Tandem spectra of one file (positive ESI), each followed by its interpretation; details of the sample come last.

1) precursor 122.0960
Dominant: 122.0964 [C8H12N+ precursor] | Intermediate: 79.0546 [C6H7+ (C2H5N lost)] 94.0629
Identity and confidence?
The ion is C8H12N+. This scan alone may not settle the call. It comes off at 1118 s.

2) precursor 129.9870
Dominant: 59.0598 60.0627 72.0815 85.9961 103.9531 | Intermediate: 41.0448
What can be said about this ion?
Neutral losses: CO2 to 85.9961. Formula: undetermined. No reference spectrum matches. It comes off at 1117 s.

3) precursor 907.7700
Dominant: 625.5151 907.7728 [C57H104NaO6+ precursor] | Intermediate: 111.0790 607.5573 623.5049 | Minor: 265.9542 504.8111 603.5338 [C39H71O4+] 624.0192 627.7711 628.5339 902.2788 902.7704
What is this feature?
Ion formula probably C57H104NaO6+. It comes off at 1117 s.

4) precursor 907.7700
Dominant: 907.7751 [C57H104NaO6+ precursor] | Intermediate: 69.0695 [C5H9+] 292.8811 625.5142 [C39H70NaO4+] | Minor: 57.0673 188.2209 267.2812 305.2466 [C20H33O2+] 531.8171 601.5206 603.5943 623.5016 [C39H68NaO4+] 626.0864 626.2347 627.5380 656.6776 866.6819 876.8829 902.7883 903.1309 904.6458
What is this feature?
Ion formula probably C57H104NaO6+. It comes off at 1112 s.

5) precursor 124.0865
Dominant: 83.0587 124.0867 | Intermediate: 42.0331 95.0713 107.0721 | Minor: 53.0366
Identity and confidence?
The ion is C6H10N3+. It comes off at 1122 s.

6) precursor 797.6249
Dominant: 515.3713 797.6259 [C48H86NaO7+ precursor] | Intermediate: 83.0825 119.0837 493.3884 [C30H53O5+] 513.3608 603.5314 625.5172 761.7362 | Minor: 97.8951 196.1336 494.0091 495.4001 [C28H56NaO5+] 513.3910 516.0186 516.2096 518.3891 566.1921 627.2743 732.6525 792.4029 792.9487
What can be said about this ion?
Ion formula probably C48H86NaO7+. It comes off at 1112 s.

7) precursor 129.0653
Dominant: 42.0335 [C2H4N+ (C3H5NO2 lost)] 43.0168 [C2H3O+ (C3H6N2O lost)] 59.0600 [C2H7N2+ (C3H2O2 lost)] | Intermediate: 44.0494 [C2H6N+ (C3H3NO2 lost)] 60.0442 [C2H6NO+ (C3H3NO lost)] | Minor: 42.0637 51.9608
Which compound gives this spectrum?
Ion formula probably C5H9N2O2+. It comes off at 1123 s.
Structure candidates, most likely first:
  CC(=O)NCC(N)C(=O)O as [M+H-H2O]+: 9%
  N-(2-oxoazetidin-3-yl)acetamide, CC(=O)NC1CNC1=O as [M+H]+: 4%
  not listed: 87%

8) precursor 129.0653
Dominant: 42.0327 [C2H4N+ (C3H5NO2 lost)] 43.0170 [C2H3O+ (C3H6N2O lost)] 59.0600 [C2H7N2+ (C3H2O2 lost)] | Intermediate: 58.0653 [C3H8N+ (C2HNO2 lost)] 60.0435 [C2H6NO+ (C3H3NO lost)] | Minor: 43.0415 46.0274
Best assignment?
Ion formula probably C5H9N2O2+. It comes off at 1124 s.
Structure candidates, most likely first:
  CC(=O)NCC(N)C(=O)O as [M+H-H2O]+: 9%
  N-(2-oxoazetidin-3-yl)acetamide, CC(=O)NC1CNC1=O as [M+H]+: 4%
  not listed: 87%

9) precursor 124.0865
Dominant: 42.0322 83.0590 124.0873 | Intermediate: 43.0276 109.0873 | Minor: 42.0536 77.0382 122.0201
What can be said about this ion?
The ion is C6H10N3+. This scan alone may not settle the call. It comes off at 1123 s.

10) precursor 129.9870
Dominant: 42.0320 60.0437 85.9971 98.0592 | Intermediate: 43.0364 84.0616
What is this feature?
Neutral losses: CO2 to 85.9971. Formula: undetermined. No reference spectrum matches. It comes off at 1122 s.

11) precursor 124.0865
Dominant: 42.0328 [C2H4N+ (C4H6N2 lost)] 43.0293 | Intermediate: 41.9957 43.0479 52.0293 64.0720 80.0493 [C5H6N+ (CH4N2 lost)] | Minor: 42.0673
Which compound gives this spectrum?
Likely formula C6H9N3 ([M+H]+, ion C6H10N3+). This scan alone may not settle the call. It comes off at 1126 s.
Structure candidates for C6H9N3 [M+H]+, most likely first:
  benzene-1,3,5-triamine, Nc1cc(N)cc(N)c1: 31%
  3,3'-Iminobispropanenitrile, N#CCCNCCC#N: 7%
  benzene-1,2,4-triamine, Nc1ccc(N)c(N)c1: 6%
  2-amino-4,6-dimethylpyrimidine, Cc1cc(C)nc(N)n1: 4%
  not listed: 52%

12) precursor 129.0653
Dominant: 42.0330 [C2H4N+ (C3H5NO2 lost)] 43.0167 59.0593 [C2H7N2+ (C3H2O2 lost)] 60.0443 [C2H6NO+ (C3H3NO lost)] | Minor: 87.0539 96.0351
What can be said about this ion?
Ion formula probably C5H9N2O2+. It comes off at 1119 s.
Structure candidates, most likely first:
  CC(=O)NCC(N)C(=O)O as [M+H-H2O]+: 9%
  N-(2-oxoazetidin-3-yl)acetamide, CC(=O)NC1CNC1=O as [M+H]+: 4%
  not listed: 87%

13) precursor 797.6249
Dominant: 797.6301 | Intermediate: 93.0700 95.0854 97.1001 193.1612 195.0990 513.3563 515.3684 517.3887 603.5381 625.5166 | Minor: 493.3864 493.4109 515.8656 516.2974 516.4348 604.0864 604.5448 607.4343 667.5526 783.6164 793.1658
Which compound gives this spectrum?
Low-mass fragments fit 95.0854 C7H11+, 93.0700 C7H9+. Formula: undetermined. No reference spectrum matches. It comes off at 1113 s.

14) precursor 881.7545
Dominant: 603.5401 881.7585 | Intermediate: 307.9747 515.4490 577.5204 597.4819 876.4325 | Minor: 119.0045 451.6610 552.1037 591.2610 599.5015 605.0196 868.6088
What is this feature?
Ion formula probably C55H102NaO6+. It comes off at 1115 s.

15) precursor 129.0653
Dominant: 42.0330 [C2H4N+ (C3H5NO2 lost)] 44.0123 [CH2NO+ (C4H7NO lost)] | Intermediate: 43.0164 | Minor: 58.0515
Best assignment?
Likely formula C5H8N2O2 ([M+H]+, ion C5H9N2O2+). It comes off at 1121 s.

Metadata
Sample origin: Aspergillus section Flavi
Mass spectrometer: Agilent Quadrupole Time-of-Flight LC/MS
Preparation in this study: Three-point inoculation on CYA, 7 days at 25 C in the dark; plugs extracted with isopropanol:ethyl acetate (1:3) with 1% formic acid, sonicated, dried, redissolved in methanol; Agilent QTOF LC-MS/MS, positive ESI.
Medium: Czapek yeast agar (CYA)
Time: 7 days
Material: agar culture plugs
Extract: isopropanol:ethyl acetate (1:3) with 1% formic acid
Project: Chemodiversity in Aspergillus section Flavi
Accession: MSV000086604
